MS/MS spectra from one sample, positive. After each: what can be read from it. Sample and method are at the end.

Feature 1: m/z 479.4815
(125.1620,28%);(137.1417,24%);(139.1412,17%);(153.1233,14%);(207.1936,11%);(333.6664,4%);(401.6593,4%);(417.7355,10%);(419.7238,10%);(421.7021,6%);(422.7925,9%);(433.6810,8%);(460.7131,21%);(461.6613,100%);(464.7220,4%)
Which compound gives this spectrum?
Best ion formula, uncertain: C32H63O2+. This scan alone may not settle the call. Some main peaks are unassigned, so the spectrum may be mixed. tR 49.2 min.

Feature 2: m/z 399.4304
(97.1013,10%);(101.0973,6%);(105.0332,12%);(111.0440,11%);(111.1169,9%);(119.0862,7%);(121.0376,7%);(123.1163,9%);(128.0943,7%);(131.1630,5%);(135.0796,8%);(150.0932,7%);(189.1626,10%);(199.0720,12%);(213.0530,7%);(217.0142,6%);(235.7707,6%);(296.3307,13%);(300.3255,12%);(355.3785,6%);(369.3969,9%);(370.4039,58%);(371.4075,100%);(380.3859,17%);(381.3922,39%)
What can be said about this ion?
By mass alone: 123.1163 C9H15+, 119.0862 C9H11+, 111.1169 C8H15+, 101.0973 C6H13O+, 97.1013 C7H13+. Formula: undetermined. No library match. tR 49.3 min.

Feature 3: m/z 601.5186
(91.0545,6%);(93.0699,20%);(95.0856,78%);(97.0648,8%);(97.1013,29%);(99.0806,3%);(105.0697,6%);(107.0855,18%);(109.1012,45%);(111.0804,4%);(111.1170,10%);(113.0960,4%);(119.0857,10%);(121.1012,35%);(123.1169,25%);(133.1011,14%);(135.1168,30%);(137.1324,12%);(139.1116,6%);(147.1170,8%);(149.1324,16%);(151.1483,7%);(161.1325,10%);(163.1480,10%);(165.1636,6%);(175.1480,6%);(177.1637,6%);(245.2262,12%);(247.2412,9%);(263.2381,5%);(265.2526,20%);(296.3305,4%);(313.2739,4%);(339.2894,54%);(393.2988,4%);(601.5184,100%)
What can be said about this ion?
Likely formula C39H70O5 ([M+H-H2O]+, ion C39H69O4+). tR 49.3 min.
Fragment ions: 601.5184 C39H69O4+ (precursor) | 393.2988 C24H41O4+ | 339.2894 C21H39O3+ | 313.2739 C19H37O3+ | 265.2526 C18H33O+ | 263.2381 C18H31O+ | 247.2412 C18H31+ | 245.2262 C18H29+ | 177.1637 C13H21+ | 175.1480 C13H19+ | 165.1636 C12H21+ | 163.1480 C12H19+ | 161.1325 C12H17+ | 151.1483 C11H19+ | 149.1324 C11H17+ | 147.1170 C11H15+ | 139.1116 C9H15O+ | 137.1324 C10H17+ | 135.1168 C10H15+ | 133.1011 C10H13+ | 123.1169 C9H15+ | 121.1012 C9H13+ | 119.0857 C9H11+ | 113.0960 C7H13O+ | 111.1170 C8H15+ | 111.0804 C7H11O+ | 109.1012 C8H13+ | 107.0855 C8H11+ | 105.0697 C8H9+ | 99.0806 C6H11O+ | 97.1013 C7H13+ | 97.0648 C6H9O+ | 95.0856 C7H11+ | 93.0699 C7H9+ | 91.0545 C7H7+

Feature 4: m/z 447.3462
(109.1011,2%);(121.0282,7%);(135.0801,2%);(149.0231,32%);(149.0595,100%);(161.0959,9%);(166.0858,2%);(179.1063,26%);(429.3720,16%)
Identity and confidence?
Best ion formula, uncertain: C28H47O4+. tR 49.3 min.
Fragment ions: 179.1063 C11H15O2+ | 161.0959 C11H13O+ | 149.0595 C9H9O2+ | 149.0231 C8H5O3+ | 121.0282 C7H5O2+

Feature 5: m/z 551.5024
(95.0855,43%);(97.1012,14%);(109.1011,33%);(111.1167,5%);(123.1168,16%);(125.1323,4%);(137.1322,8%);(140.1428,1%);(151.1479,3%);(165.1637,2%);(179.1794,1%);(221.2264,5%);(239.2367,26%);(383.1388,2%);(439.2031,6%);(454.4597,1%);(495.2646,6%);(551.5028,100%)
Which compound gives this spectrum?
Composition C35H67O4+; not identified further. tR 49.3 min.
Fragment ions: 551.5028 C35H67O4+ (precursor) | 239.2367 C16H31O+ | 221.2264 C16H29+ | 165.1637 C12H21+ | 151.1479 C11H19+ | 137.1322 C10H17+ | 125.1323 C9H17+ | 123.1168 C9H15+ | 111.1167 C8H15+ | 109.1011 C8H13+ | 97.1012 C7H13+ | 95.0855 C7H11+

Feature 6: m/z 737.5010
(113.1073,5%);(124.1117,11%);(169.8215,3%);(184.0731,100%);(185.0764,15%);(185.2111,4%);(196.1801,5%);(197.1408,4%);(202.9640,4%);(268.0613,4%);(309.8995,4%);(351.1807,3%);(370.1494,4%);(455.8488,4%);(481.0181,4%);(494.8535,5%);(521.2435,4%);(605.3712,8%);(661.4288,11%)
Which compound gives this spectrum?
By mass alone: 124.1117 C8H14N+, 113.1073 C6H13N2+. Formula: undetermined. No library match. tR 49.4 min.

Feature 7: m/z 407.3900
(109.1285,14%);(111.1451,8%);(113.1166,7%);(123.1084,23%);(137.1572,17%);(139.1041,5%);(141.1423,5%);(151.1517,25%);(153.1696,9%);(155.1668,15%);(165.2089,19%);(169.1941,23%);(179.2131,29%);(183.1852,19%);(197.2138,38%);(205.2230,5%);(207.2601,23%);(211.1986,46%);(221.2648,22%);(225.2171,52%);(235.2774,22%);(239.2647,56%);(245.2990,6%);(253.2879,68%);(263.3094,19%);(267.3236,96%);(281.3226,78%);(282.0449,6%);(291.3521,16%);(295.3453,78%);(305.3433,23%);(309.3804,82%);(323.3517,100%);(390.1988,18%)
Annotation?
Composition C27H51O2+; not identified further. This scan alone may not settle the call. Some main peaks are unassigned, so the spectrum may be mixed. tR 49.4 min.

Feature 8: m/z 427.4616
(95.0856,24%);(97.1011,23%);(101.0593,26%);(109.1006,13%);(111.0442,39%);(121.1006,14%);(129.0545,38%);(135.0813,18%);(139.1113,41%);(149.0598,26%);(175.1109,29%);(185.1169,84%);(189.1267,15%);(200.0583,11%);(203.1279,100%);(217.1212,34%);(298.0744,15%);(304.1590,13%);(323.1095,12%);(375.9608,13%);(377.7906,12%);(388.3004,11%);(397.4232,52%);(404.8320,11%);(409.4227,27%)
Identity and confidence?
By mass alone: 135.0813 C9H11O+, 97.1011 C7H13+, 95.0856 C7H11+. Formula: undetermined. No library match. tR 49.5 min.

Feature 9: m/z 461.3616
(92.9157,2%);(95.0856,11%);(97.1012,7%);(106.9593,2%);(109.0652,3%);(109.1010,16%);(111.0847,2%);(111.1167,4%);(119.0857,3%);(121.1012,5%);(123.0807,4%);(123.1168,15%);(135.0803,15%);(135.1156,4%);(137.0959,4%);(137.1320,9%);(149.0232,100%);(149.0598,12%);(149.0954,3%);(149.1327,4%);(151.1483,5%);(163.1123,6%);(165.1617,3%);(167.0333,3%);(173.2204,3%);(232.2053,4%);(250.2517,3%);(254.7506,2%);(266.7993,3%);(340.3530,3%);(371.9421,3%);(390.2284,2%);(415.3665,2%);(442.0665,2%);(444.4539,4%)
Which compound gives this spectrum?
Likely formula C29H48O4 ([M+H]+, ion C29H49O4+). Class: Benzene and substituted derivatives. tR 49.6 min.
Fragment ions: 163.1123 C11H15O+ | 151.1483 C11H19+ | 149.0598 C9H9O2+ | 149.0232 C8H5O3+ | 137.1320 C10H17+ | 137.0959 C9H13O+ | 135.0803 C9H11O+ | 123.1168 C9H15+ | 121.1012 C9H13+ | 111.1167 C8H15+ | 109.1010 C8H13+ | 97.1012 C7H13+ | 95.0856 C7H11+
Chance of each structure for C29H48O4 [M+H]+: 1-O-decyl 2-O-undecyl benzene-1,2-dicarboxylate, CCCCCCCCCCCOC(=O)c1ccccc1C(=O)OCCCCCCCCCC: 0.19 | 2-henicosoxycarbonylbenzoic acid, CCCCCCCCCCCCCCCCCCCCCOC(=O)c1ccccc1C(=O)O: 0.07 | 1-O-decyl 2-O-(9-methyldecyl) benzene-1,2-dicarboxylate, CCCCCCCCCCOC(=O)c1ccccc1C(=O)OCCCCCCCCC(C)C: 0.03 | something else: 0.71

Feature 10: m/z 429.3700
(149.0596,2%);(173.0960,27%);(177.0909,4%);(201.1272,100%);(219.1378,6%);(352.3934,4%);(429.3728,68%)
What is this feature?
Best ion formula, uncertain: C29H49O2+. tR 49.6 min.
Fragment ions: 429.3728 C29H49O2+ (precursor) | 219.1378 C14H19O2+ | 201.1272 C14H17O+ | 177.0909 C11H13O2+ | 173.0960 C12H13O+

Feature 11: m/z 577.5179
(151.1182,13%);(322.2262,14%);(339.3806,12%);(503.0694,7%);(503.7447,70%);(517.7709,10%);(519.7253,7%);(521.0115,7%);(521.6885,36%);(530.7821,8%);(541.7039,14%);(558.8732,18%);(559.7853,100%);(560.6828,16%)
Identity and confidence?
Composition C37H69O4+; not identified further. This scan alone may not settle the call. tR 49.7 min.

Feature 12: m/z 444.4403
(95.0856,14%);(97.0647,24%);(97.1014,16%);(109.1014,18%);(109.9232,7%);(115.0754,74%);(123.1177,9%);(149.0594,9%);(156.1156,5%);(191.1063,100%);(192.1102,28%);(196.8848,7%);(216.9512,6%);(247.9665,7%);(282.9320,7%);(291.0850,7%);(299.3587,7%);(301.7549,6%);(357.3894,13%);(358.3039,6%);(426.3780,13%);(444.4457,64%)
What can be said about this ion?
Best ion formula, uncertain: C27H58NO3+. tR 49.7 min.

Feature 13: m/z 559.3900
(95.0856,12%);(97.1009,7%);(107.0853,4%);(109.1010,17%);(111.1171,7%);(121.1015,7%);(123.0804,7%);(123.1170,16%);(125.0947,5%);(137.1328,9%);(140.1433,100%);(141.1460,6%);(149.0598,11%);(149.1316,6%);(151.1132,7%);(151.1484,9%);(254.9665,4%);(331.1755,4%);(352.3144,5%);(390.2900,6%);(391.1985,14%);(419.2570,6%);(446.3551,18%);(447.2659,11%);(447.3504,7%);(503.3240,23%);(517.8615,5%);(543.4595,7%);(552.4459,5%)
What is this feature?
By mass alone: 151.1484 C11H19+, 140.1433 C9H18N+, 137.1328 C10H17+, 123.1170 C9H15+, 121.1015 C9H13+, 111.1171 C8H15+, 109.1010 C8H13+, 97.1009 C7H13+, 95.0856 C7H11+. Formula: undetermined. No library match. tR 49.8 min.

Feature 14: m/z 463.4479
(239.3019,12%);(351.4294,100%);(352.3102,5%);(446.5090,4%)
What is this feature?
Best ion formula, uncertain: C27H55N6+. This scan alone may not settle the call. tR 49.9 min.

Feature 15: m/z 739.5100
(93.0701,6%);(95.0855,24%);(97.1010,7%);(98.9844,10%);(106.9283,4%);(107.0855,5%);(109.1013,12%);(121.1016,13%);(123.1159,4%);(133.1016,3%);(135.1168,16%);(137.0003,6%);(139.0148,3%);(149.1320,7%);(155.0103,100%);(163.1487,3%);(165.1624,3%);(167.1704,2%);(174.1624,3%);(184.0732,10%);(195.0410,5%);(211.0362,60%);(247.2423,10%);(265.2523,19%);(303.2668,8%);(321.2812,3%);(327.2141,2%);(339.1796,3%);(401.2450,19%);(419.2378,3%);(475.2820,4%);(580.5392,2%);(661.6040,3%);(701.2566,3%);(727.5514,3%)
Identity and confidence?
By mass alone: 149.1320 C11H17+, 135.1168 C10H15+, 121.1016 C9H13+, 109.1013 C8H13+, 97.1010 C7H13+, 95.0855 C7H11+, 93.0701 C7H9+. Tentative formulas, best first: C38H76O11P+ (95% of fragment height); C43H72NaO8+ (95% of fragment height). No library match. tR 50.0 min.

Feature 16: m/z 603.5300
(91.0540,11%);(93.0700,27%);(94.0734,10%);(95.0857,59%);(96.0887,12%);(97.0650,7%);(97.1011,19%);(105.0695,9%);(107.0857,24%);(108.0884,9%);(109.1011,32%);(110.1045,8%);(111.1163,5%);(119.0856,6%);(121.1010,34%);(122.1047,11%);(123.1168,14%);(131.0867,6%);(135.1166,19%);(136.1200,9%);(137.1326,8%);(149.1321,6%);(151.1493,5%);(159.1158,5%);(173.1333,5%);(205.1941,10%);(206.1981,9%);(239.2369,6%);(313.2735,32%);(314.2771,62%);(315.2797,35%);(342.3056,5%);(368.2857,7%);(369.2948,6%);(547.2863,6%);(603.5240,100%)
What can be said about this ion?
By mass alone: 173.1333 C13H17+, 149.1321 C11H17+, 137.1326 C10H17+, 135.1166 C10H15+, 123.1168 C9H15+, 121.1010 C9H13+, 119.0856 C9H11+, 111.1163 C8H15+, 109.1011 C8H13+, 107.0857 C8H11+, 105.0695 C8H9+, 97.1011 C7H13+, 95.0857 C7H11+, 93.0700 C7H9+, 91.0540 C7H7+. Possible markers: 91.0540 (benzyl or tropylium). Formula: undetermined. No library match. tR 50.0 min.

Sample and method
Species: Homo sapiens
Instrument: LTQ Orbitrap Velos
Sample metadata: treatment: icMERS-CoV infection; material: primary human airway epithelial cells; time: 48 h; method: lipidomics LC-MS/MS positive mode, HSS T3 column, LTQ Orbitrap Velos
Title: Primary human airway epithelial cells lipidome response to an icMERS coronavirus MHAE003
